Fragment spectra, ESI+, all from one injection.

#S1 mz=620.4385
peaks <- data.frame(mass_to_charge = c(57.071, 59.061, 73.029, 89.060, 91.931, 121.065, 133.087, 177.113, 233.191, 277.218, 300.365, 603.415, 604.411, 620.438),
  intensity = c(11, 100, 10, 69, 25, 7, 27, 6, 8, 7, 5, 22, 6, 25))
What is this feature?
Losses from the precursor: NH3 to 603.415. Composition C32H62NO10+; not identified further. (p = 0.99). Elutes at 2.8 min.

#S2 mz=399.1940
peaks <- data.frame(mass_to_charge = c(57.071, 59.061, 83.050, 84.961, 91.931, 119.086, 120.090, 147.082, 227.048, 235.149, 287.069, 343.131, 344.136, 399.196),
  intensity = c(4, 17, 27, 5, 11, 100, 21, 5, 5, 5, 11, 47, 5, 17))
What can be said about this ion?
Losses from the precursor: C4H8 to 343.131. By mass alone: 119.086 C9H11+, 59.061 C2H7N2+. Ranked ion formulas (unconfirmed): C22H27N2O5+, score 0.09. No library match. Elutes at 2.6 min.

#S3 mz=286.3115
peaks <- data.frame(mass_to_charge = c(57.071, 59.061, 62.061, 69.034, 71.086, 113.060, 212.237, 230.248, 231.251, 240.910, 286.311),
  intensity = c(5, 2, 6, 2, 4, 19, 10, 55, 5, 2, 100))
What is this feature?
Tentative composition C18H40NO+. (p = 0.80). Elutes at 2.6 min.

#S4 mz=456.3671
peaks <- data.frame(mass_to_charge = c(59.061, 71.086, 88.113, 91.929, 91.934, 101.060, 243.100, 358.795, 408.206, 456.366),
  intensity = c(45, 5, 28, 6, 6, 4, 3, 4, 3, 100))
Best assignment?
By mass alone: 88.113 C5H14N+, 71.086 C5H11+, 59.061 C2H7N2+. No confident formula. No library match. Elutes at 2.8 min.

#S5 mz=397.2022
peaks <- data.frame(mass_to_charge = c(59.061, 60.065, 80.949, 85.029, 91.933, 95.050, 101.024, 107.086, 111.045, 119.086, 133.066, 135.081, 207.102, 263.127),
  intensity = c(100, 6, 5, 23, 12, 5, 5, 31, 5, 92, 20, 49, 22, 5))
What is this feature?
C24H29O5+; most likely C24H28O5 as [M+H]+. No structure assigned. (p = 0.71). Elutes at 2.8 min.

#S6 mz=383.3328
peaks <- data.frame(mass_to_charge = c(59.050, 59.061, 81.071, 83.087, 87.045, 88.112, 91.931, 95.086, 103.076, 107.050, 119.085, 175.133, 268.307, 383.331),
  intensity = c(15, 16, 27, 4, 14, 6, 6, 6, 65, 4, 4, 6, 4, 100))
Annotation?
Tentative composition C27H43O+. The call may need more than this one scan. Elutes at 2.7 min.

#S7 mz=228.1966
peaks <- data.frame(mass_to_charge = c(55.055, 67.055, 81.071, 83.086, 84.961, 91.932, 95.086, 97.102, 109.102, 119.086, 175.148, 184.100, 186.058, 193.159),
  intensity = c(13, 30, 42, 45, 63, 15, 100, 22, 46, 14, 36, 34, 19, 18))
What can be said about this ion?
Losses from the precursor: H2O + NH3 to 193.159. C13H26NO2+; most likely C13H25NO2 as [M+H]+. No structure assigned. (p = 0.82). Elutes at 2.7 min.

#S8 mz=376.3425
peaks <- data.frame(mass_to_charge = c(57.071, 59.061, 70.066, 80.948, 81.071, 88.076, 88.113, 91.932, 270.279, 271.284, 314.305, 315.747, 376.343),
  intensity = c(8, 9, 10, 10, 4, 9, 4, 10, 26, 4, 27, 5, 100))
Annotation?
C21H46NO4+; most likely C21H45NO4 as [M+H]+. No structure assigned. (p = 0.88). Elutes at 2.5 min.
Chance of each structure for C21H45NO4 [M+H]+: CCCCCCCCCCCCCN(CCOCCO)CCOCCO (in silico) 20%; other 80%

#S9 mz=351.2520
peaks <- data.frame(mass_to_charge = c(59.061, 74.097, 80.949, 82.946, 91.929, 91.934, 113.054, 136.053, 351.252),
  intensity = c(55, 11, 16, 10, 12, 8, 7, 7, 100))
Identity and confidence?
Tentative composition C21H35O4+. A better scan would help confirm this. Much of the strong signal is not assigned to this ion. Elutes at 2.6 min.

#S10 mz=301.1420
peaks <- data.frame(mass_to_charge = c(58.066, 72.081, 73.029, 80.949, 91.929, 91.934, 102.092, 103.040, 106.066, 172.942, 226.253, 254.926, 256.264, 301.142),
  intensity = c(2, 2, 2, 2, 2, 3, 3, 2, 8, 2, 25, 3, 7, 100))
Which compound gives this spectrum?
By mass alone: 106.066 C7H8N+, 103.040 C4H7O3+, 73.029 C3H5O2+, 72.081 C4H10N+, 58.066 C3H8N+. No confident formula. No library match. Elutes at 2.7 min.

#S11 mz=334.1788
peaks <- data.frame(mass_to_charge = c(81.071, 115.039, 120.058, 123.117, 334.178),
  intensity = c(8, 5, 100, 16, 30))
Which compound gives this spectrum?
C16H29ClNO4+; most likely C16H28ClNO4 as [M+H]+. No structure assigned. (p = 0.77). Elutes at 2.8 min.
Chance of each structure for C16H28ClNO4 [M+H]+: CC1(C)CC(OC(=O)CCCC(=O)O)CC(C)(C)N1CCCl (in silico) 14%; other 86%

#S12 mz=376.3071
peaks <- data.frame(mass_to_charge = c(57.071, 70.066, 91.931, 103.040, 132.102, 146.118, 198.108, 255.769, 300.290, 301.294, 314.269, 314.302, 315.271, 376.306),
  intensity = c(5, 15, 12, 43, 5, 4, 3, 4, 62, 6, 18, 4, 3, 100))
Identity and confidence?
C20H42NO5+; most likely C20H41NO5 as [M+H]+. No structure assigned. (p = 0.85). Elutes at 2.6 min.

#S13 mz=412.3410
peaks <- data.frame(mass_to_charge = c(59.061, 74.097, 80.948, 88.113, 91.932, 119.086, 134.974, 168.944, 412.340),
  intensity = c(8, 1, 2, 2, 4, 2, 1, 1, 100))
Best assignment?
Composition C22H47NNaO4+; not identified further. This ion alone may not settle the call. Elutes at 2.8 min.

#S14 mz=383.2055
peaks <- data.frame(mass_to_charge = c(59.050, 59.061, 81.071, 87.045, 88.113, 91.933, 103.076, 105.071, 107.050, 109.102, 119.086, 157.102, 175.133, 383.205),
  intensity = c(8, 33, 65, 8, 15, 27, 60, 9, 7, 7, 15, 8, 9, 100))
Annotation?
Tentatively Tributyl citrate, CCCCOC(=O)CC(O)(CC(=O)OCCCC)C(=O)OCCCC (C18H32O7, [M+Na]+). A better scan would help confirm this. (p = 0.66). Elutes at 2.5 min.
Chance of each structure for C18H32O7 [M+Na]+: Tributyl citrate, CCCCOC(=O)CC(O)(CC(=O)OCCCC)C(=O)OCCCC 66%; other 34%

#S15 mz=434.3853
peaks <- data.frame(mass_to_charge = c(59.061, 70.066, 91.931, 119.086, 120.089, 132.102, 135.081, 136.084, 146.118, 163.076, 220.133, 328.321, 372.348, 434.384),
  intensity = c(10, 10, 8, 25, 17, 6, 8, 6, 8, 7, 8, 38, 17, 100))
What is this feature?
Tentative composition C24H52NO5+. (p = 0.68). Elutes at 2.8 min.
Chance of each structure for C24H51NO5 [M+H]+: CCCCCCCCCCCCCCN(CCOCCO)CCOCCOCCO (in silico) 22%; other 78%

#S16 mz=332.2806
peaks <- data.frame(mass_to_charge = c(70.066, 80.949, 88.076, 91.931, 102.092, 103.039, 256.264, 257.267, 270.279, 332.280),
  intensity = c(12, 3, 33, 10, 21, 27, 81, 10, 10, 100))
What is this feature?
Tentative composition C18H38NO4+. (p = 0.73). Elutes at 2.7 min.

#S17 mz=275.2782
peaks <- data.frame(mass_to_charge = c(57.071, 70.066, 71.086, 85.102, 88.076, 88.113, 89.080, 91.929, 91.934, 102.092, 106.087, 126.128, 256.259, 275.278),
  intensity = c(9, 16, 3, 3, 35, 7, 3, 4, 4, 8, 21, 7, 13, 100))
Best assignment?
Tentative composition C16H36NO2+. What was isolated is the M+1 isotope of that ion. (p = 0.60). Elutes at 2.8 min.

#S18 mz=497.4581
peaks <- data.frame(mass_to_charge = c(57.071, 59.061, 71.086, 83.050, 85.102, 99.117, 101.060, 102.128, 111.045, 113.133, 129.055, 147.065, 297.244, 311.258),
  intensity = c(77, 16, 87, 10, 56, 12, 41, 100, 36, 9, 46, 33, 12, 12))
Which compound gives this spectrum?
Composition C31H61O4+; not identified further. Class: Fatty Acyls. (p = 0.98). Elutes at 2.5 min.

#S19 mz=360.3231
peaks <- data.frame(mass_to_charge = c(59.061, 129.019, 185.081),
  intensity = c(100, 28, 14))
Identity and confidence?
By mass alone: 59.061 C2H7N2+. Ranked ion formulas (unconfirmed): C19H42N3O3+, score 0.38. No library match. Elutes at 2.6 min.

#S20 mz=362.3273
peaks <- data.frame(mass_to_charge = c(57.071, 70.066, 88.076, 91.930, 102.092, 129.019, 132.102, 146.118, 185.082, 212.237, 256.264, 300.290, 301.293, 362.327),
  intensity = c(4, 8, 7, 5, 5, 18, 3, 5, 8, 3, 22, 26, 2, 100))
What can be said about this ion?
[M+H]+ of C20H43NO4; a weak lead is CCCCCCCCCCCCN(CCOCCO)CCOCCO or something close to it. Class: Organonitrogen compounds. (p = 0.53). Elutes at 2.5 min.
Chance of each structure for C20H43NO4 [M+H]+: CCCCCCCCCCCCN(CCOCCO)CCOCCO 53%; other 47%

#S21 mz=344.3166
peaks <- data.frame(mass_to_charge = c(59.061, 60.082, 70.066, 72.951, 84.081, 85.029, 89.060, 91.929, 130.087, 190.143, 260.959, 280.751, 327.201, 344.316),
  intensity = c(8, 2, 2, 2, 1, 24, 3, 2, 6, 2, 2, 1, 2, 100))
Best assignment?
Tentative composition C20H42NO3+. A better scan would help confirm this. (p = 0.89). Elutes at 2.5 min.

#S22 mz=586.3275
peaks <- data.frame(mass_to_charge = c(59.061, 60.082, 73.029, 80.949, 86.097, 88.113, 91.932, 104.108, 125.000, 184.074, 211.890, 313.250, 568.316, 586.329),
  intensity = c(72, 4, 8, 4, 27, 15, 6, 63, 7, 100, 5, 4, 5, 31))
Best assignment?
By mass alone: 104.108 C5H14NO+, 88.113 C5H14N+, 86.097 C5H12N+, 73.029 C3H5O2+, 59.061 C2H7N2+. Ranked ion formulas (unconfirmed): C35H44N3O5+, score 0.29. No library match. Elutes at 2.8 min.

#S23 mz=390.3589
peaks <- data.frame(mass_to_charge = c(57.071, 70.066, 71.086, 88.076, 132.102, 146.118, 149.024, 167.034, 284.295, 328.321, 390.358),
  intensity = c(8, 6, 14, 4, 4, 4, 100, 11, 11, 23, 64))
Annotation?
Composition C22H48NO4+; not identified further. Elutes at 2.8 min.

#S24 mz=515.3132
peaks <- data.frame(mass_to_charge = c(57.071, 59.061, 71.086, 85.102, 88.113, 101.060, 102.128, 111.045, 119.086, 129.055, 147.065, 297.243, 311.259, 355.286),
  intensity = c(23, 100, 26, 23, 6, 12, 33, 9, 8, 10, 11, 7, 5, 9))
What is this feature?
By mass alone: 119.086 C9H11+, 102.128 C6H16N+, 88.113 C5H14N+, 85.102 C6H13+, 71.086 C5H11+, 59.061 C2H7N2+, 57.071 C4H9+. Ranked ion formulas (unconfirmed): C29H43N2O6+, score 0.13. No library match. Elutes at 2.6 min.

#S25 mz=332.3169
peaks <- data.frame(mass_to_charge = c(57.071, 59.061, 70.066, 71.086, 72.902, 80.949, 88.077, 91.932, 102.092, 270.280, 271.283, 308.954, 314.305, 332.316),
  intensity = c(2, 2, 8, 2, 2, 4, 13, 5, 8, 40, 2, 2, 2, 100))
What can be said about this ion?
C19H42NO3+; most likely C19H41NO3 as [M+H]+. No structure assigned. Class: Organonitrogen compounds. (p = 0.90). Elutes at 2.6 min.
Chance of each structure for C19H41NO3 [M+H]+: CCCCCCCCCCCCCN(CCO)CCOCCO (in silico) 20%; other 80%

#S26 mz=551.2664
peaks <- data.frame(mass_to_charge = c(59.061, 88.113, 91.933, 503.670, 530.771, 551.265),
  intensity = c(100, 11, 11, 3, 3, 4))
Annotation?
By mass alone: 88.113 C5H14N+, 59.061 C2H7N2+. No confident formula. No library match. Elutes at 2.5 min.

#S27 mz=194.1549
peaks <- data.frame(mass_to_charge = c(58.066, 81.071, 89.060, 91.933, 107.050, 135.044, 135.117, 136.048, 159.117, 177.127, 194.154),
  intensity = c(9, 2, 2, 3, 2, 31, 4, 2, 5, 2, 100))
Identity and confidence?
C12H20NO+; most likely C12H19NO as [M+H]+. No structure assigned. Elutes at 2.7 min.

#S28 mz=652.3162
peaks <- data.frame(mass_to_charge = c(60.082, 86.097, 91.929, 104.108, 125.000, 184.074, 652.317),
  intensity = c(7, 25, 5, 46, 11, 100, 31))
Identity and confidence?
By mass alone: 104.108 C5H14NO+, 86.097 C5H12N+, 60.082 C3H10N+. No confident formula. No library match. Elutes at 2.6 min.

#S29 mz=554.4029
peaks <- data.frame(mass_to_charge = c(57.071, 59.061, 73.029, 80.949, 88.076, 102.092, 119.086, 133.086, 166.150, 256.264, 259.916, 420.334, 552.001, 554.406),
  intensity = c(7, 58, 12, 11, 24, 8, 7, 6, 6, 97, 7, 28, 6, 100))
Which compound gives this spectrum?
By mass alone: 119.086 C9H11+, 88.076 C4H10NO+, 73.029 C3H5O2+, 59.061 C2H7N2+, 57.071 C4H9+. No confident formula. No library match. Elutes at 2.6 min.

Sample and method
Source: Homo sapiens
MS platform: Q-Exactive
Preparation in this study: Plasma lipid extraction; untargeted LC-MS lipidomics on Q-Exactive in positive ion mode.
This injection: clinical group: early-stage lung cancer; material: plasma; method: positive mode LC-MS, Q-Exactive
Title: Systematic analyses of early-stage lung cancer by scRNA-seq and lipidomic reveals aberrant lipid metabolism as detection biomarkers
